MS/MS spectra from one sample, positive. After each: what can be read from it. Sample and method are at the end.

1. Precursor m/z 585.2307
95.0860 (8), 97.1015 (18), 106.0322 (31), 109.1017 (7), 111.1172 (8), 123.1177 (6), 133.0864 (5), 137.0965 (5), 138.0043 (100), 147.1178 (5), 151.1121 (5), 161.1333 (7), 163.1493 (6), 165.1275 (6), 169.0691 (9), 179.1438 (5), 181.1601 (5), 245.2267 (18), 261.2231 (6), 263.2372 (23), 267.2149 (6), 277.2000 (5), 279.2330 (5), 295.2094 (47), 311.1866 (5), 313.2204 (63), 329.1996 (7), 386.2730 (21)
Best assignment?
Ranked ion formulas (unconfirmed): C27H41N2O8S2+, score 0.67. If C27H41N2O8S2+: main product ions: 313.2204 C18H33O2S+, 295.2094 C18H31OS+, 279.2330 C18H31O2+, 277.2000 C18H29S+, 267.2149 C17H31S+, 263.2372 C18H31O+, 245.2267 C18H29+, 179.1438 C12H19O+, 169.0691 C9H13OS+, 165.1275 C11H17O+, 163.1493 C12H19+, 161.1333 C12H17+, 151.1121 C10H15O+, 147.1178 C11H15+, 137.0965 C9H13O+, 123.1177 C9H15+, 111.1172 C8H15+, 109.1017 C8H13+, 106.0322 C3H8NOS+, 97.1015 C7H13+, 95.0860 C7H11+. Retention time: 500 s.

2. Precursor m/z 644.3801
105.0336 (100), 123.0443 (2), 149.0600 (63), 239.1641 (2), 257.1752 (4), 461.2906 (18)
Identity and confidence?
Ranked ion formulas (unconfirmed): C36H54NO9+, score 0.80. If C36H54NO9+: fragments: 461.2906 C27H41O6+, 257.1752 C14H25O4+, 149.0600 C9H9O2+, 105.0336 C7H5O+. Retention time: 484 s.

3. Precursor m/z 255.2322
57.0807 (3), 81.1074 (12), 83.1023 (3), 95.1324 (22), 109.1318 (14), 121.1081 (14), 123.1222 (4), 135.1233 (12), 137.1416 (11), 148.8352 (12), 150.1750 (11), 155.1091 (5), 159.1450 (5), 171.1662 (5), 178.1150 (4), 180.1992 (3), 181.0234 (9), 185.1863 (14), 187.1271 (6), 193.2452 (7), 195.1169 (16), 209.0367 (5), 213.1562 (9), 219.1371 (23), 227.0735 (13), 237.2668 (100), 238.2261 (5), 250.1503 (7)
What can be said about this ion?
Ion formula probably C16H31O2+. Much of the strong signal is not assigned to this ion. Retention time: 493 s.

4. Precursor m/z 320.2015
105.0701 (100, C8H9+), 197.9506 (10), 225.1275 (3), 320.2014 (41, C22H26NO+ (precursor))
What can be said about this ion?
Ion formula probably C22H26NO+. (p = 0.79). Retention time: 464 s.

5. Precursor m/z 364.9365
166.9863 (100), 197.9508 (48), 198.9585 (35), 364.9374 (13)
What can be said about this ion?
Reads as inorganic or metal-containing ion. (p = 0.80). Retention time: 475 s.

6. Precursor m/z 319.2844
97.1018 (4, C7H13+), 107.0704 (12, C4H11O3+), 111.1171 (3), 117.0353 (2), 128.9413 (2), 133.0862 (68), 151.0970 (100, C6H15O4+), 304.1426 (3)
What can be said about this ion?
Likely formula C18H38O4 ([M+H]+, ion C18H39O4+). Likely class: Organooxygen compounds. (p = 0.98). Retention time: 480 s.
Chance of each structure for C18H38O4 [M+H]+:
  Triethylene Glycol Monododecyl Ether, CCCCCCCCCCCCOCCOCCOCCO: 30%
  not listed: 70%

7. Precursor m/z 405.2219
105.0701 (19, C8H9+), 249.1281 (12, C18H17O+), 327.1750 (100, C24H23O+ (loss of C6H6)), 405.2224 (11, C30H29O+ (precursor))
Which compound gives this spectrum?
Ion formula probably C30H29O+. (p = 0.67). Retention time: 469 s.

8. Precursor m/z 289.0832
96.0808 (2, C6H10N+), 106.0864 (3), 108.0809 (1, C7H10N+), 136.0219 (2, C7H6NS+), 140.0532 (2, C7H10NS+), 148.0216 (2, C8H6NS+), 150.0377 (1), 154.0690 (5, C8H12NS+), 162.0378 (1), 182.0099 (4, C8H8NS2+), 191.9948 (1, C9H6NS2+ (loss of C6H11N)), 194.0097 (1, C9H8NS2+ (loss of C6H9N)), 207.0052 (18, C9H7N2S2+ (loss of C6H10)), 228.0847 (2, C14H14NS+ (loss of CH3NS)), 253.2166 (2), 255.0959 (13, C15H15N2S+ (loss of H2S)), 256.1041 (2), 272.0570 (15, C15H14NS2+ (loss of NH3)), 289.0834 (100, C15H17N2S2+ (precursor))
What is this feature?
Ion formula probably C15H17N2S2+. (p = 0.66). Retention time: 447 s.

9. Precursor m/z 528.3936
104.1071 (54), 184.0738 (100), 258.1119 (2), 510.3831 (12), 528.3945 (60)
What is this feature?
Precursor loses H2O to 510.3831. Small ions: 104.1071 C5H14NO+. Retention time: 472 s.

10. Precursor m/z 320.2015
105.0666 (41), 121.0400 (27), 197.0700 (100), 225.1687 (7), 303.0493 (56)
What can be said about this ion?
Ion formula probably C22H26NO+. This scan alone may not settle the call. Much of the strong signal is not assigned to this ion. Retention time: 465 s.

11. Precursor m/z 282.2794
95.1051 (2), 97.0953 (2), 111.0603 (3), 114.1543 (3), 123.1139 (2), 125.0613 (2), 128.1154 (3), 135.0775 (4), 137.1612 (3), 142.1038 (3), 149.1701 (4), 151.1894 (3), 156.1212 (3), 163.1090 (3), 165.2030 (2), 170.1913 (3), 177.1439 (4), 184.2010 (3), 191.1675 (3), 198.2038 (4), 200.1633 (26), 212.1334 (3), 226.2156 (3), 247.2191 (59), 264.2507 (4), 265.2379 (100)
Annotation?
Ion formula probably C18H36NO+. Retention time: 509 s.

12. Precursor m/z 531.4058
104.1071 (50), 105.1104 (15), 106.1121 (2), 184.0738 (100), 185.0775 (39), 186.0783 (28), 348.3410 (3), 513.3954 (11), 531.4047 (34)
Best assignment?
Precursor loses H2O to 513.3954. Small ions: 104.1071 C5H14NO+. Retention time: 470 s.

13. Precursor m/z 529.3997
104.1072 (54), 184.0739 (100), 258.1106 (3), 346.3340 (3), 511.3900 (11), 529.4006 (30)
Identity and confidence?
Precursor loses H2O to 511.3900. Ranked ion formulas (unconfirmed): C32H53N2O4+, score 0.75. The first would be C32H52N2O4 as [M+H]+. If C32H53N2O4+: peaks explained: 511.3900 C32H51N2O3+, 104.1072 C5H14NO+. Retention time: 492 s.

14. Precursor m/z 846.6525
99.0803 (3), 101.0958 (6, C6H13O+), 115.0748 (3), 115.1118 (51, C7H15O+), 117.0913 (31, C6H13O2+), 170.1559 (3), 173.1542 (100, C10H21O2+), 175.1325 (9, C9H19O3+), 186.0721 (3), 214.0454 (3), 231.1948 (9), 235.1593 (3), 255.2315 (7, C16H31O2+), 263.2646 (3), 388.0771 (3), 390.0870 (3), 401.8533 (4), 594.7834 (3), 666.8779 (3)
Which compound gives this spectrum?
Likely formula C43H88O14 ([M+NH4]+, ion C43H92NO14+). Likely class: Organooxygen compounds. (p = 0.83). Retention time: 443 s.
Chance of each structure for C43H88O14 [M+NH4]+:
  CCCCOCC(C)OCC(C)OCC(C)OCC(C)OCC(C)OCC(C)OCC(C)OCC(C)OCC(C)OCC(C)OCC(C)OCC(C)OCC(C)O (in silico): 17%
  CCCCOC(C)COC(C)COC(C)COC(C)COC(C)COC(C)COC(C)COC(C)COC(C)COC(C)COC(C)COC(C)COC(C)CO: 9%
  not listed: 74%

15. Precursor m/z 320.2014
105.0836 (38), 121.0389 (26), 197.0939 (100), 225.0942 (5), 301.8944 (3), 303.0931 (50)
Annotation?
Composition C22H26NO+; not identified further. This scan alone may not settle the call. Much of the strong signal is not assigned to this ion. Retention time: 444 s.

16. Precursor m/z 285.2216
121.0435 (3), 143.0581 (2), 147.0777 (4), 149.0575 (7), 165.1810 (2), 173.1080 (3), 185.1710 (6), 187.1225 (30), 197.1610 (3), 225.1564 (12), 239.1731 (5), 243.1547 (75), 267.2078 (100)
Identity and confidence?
Composition C20H29O+; not identified further. This scan alone may not settle the call. Much of the strong signal is not assigned to this ion. Retention time: 486 s.

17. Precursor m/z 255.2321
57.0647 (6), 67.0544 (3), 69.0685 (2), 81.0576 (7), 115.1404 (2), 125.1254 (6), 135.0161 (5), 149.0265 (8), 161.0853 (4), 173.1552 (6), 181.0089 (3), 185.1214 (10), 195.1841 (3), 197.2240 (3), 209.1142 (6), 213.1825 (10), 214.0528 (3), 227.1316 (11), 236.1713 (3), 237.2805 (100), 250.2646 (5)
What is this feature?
Ion formula probably C16H31O2+. This scan alone may not settle the call. Much of the strong signal is not assigned to this ion. Retention time: 504 s.

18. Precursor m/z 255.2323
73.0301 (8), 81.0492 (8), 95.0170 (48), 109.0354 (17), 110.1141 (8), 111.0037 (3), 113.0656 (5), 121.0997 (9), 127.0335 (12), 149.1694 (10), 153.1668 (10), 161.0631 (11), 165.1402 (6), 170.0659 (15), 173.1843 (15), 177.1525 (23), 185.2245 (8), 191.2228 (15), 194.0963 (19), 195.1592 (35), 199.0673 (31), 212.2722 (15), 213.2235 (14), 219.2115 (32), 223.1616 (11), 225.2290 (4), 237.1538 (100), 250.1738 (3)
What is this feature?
Ion formula probably C16H31O2+. Much of the strong signal is not assigned to this ion. Retention time: 484 s.

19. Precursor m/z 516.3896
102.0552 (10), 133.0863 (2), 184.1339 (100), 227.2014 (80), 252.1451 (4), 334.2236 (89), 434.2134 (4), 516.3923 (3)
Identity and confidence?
Ranked ion formulas (unconfirmed): C28H54NO7+, score 0.84. If C28H54NO7+: assigned ions: 334.2236 C16H32NO6+, 252.1451 C10H22NO6+, 227.2014 C14H27O2+, 184.1339 C10H18NO2+, 102.0552 C4H8NO2+. Retention time: 488 s.

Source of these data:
Sample origin: Homo sapiens
Instrument: LTQ Orbitrap Velos
Material: cells
Treatment: SARS-CoV-2 infection (USA-WA1/2020)
Strain: HEK293T-ACE2
Data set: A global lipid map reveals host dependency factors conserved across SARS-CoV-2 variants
